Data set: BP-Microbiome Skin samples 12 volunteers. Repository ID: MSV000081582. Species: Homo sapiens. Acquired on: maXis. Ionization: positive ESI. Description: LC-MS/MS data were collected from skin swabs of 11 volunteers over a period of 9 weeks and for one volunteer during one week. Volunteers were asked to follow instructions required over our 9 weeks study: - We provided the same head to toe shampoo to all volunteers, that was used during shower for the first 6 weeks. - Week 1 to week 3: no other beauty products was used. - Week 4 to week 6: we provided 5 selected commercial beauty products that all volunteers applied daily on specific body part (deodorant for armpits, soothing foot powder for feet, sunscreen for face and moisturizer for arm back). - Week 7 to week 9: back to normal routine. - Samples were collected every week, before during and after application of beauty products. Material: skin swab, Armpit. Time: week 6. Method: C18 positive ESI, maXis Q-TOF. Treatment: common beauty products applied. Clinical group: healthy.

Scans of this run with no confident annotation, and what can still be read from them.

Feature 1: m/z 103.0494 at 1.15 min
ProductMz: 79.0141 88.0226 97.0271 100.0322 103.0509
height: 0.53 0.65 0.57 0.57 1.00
Ion formula probably C3H7N2O2+. A better scan would help confirm this. Much of the strong signal is not assigned to this ion.

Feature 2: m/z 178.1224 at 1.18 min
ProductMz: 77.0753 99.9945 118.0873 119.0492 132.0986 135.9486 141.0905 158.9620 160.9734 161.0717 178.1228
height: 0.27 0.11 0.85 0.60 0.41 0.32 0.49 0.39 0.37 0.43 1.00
Composition C11H16NO+; not identified further. A better scan would help confirm this. Much of the strong signal is not assigned to this ion.

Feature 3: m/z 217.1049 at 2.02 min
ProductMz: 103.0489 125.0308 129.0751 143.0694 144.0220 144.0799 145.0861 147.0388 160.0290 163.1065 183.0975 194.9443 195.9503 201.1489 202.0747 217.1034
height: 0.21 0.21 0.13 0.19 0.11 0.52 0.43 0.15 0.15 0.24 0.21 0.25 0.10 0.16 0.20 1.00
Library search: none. Formula: undetermined. By mass alone: 163.1065 C6H15N2O3+.

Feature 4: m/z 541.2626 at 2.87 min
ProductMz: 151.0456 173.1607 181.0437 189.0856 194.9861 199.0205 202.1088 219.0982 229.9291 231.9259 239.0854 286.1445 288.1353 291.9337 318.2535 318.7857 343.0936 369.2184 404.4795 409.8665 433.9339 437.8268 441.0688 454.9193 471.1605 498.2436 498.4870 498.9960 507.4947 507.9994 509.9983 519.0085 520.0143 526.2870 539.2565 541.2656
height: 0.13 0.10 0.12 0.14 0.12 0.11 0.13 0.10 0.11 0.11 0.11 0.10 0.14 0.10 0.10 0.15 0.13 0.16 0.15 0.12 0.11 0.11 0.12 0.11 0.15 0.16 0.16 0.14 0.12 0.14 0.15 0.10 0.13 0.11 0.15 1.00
Ion formula probably C22H46KO12+. Another ion of the same compound would help confirm this. Much of the strong signal is not assigned to this ion.

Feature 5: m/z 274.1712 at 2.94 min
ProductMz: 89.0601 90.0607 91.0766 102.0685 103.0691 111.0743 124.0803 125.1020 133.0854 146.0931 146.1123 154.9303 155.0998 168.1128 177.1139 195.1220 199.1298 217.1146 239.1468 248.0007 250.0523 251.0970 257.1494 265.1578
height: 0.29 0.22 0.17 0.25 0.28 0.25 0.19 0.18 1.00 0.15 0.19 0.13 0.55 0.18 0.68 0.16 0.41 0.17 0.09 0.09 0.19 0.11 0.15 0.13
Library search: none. Formula: undetermined.

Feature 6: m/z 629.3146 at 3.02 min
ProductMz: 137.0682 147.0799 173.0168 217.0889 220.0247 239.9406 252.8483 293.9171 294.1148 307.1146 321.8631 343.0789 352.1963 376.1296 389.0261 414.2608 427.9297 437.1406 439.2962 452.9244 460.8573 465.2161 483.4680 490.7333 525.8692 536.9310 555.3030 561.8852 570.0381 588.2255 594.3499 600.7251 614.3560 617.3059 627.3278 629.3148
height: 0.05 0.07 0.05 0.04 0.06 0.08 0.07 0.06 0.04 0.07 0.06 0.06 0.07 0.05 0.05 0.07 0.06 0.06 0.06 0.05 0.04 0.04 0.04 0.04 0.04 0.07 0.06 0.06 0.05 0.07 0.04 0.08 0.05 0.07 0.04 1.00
Ion formula probably C26H54KO14+. Another ion of the same compound would help confirm this.

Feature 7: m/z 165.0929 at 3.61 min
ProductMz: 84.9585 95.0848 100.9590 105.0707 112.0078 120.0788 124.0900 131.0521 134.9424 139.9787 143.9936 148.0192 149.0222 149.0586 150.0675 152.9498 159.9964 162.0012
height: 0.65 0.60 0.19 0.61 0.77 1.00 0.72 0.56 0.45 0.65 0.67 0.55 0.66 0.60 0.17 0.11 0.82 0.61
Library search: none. Formula: undetermined. Precursor loses C2H4O2 to 105.0707. By mass alone: 105.0707 C8H9+.

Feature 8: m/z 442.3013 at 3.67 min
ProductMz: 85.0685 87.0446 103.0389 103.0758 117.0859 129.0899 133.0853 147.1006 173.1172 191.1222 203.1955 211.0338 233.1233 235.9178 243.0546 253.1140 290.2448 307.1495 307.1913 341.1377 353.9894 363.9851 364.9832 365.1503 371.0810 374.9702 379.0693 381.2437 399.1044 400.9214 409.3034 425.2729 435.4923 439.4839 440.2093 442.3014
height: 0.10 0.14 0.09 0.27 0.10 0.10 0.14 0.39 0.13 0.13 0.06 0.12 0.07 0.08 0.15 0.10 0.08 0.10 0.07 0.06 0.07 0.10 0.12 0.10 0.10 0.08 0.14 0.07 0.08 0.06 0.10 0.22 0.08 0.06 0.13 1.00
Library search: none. Formula candidates: C20H44NO9+ 0.44. Precursor loses NH3 to 425.2729. By mass alone: 103.0389 C4H7O3+, 87.0446 C4H7O2+.

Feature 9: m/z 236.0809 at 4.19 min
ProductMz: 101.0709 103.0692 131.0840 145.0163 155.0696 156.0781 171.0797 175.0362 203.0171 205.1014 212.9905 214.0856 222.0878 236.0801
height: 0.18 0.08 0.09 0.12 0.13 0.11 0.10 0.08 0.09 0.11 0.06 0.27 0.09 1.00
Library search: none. Formula: undetermined. Precursor loses C3H9NO2 to 145.0163. By mass alone: 101.0709 C4H9N2O+.

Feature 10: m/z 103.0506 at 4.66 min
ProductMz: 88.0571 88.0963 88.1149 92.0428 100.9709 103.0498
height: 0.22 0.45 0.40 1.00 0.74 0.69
Ion formula probably C3H7N2O2+. Much of the strong signal is not assigned to this ion.

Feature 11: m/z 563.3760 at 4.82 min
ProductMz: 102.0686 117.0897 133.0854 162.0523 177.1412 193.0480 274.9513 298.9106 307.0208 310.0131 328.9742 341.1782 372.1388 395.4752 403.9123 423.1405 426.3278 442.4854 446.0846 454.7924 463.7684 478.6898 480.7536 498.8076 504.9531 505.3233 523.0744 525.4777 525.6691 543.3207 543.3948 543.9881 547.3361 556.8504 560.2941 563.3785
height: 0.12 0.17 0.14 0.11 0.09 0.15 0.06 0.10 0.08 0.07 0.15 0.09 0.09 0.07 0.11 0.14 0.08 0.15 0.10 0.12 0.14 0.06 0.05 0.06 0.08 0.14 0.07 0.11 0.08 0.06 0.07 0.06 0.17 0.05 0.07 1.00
Ion formula probably C27H56NaO10+. Another ion of the same compound would help confirm this.

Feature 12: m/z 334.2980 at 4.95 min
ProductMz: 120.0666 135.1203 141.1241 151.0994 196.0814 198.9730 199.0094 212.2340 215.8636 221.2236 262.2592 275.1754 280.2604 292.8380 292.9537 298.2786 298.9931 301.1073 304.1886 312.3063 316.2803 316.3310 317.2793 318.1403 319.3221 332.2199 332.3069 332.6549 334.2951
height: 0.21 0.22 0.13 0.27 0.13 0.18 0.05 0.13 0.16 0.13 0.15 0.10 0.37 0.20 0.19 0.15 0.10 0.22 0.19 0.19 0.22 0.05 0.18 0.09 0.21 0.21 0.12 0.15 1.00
Ion formula probably C18H40NO4+. A better scan would help confirm this. Much of the strong signal is not assigned to this ion.

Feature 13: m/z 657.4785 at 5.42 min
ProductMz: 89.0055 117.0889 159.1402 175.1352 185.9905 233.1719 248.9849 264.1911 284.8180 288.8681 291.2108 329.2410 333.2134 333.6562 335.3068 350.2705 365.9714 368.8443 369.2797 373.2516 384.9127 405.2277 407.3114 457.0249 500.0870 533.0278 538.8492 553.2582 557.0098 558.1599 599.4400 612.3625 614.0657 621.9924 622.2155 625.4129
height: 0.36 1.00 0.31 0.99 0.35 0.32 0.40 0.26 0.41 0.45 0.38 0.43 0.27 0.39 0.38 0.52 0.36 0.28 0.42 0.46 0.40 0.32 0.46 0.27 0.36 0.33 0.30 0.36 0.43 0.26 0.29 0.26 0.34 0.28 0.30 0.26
Ion formula probably C33H69O12+. The call may need more than this one scan. Much of the strong signal is not assigned to this ion.

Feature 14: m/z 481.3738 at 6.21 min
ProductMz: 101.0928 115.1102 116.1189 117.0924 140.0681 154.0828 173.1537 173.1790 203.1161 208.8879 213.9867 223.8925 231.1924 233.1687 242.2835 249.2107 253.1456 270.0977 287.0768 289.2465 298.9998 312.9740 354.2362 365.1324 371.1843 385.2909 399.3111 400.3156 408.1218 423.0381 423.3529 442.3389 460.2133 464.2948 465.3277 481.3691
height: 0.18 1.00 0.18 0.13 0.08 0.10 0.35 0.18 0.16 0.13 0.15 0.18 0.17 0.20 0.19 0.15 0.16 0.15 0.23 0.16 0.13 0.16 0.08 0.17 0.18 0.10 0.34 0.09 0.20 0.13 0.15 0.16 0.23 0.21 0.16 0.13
Ion formula probably C25H53O8+. Another ion of the same compound would help confirm this. Much of the strong signal is not assigned to this ion.

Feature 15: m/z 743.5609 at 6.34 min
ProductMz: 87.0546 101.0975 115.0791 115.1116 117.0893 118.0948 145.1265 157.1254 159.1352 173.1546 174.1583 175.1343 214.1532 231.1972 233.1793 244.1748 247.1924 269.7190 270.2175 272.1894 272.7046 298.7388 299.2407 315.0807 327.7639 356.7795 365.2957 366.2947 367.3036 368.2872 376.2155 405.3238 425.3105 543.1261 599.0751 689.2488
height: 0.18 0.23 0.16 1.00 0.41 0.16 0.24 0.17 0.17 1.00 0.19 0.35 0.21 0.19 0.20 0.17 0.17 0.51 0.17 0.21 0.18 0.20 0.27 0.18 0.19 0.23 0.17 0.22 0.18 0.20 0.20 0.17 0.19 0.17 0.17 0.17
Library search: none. Formula: undetermined. By mass alone: 173.1546 C10H21O2+, 101.0975 C6H13O+, 87.0546 C3H7N2O+.

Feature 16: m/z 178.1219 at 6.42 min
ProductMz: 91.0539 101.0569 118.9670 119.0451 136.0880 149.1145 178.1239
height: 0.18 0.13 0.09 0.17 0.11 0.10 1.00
Ion formula probably C11H16NO+.
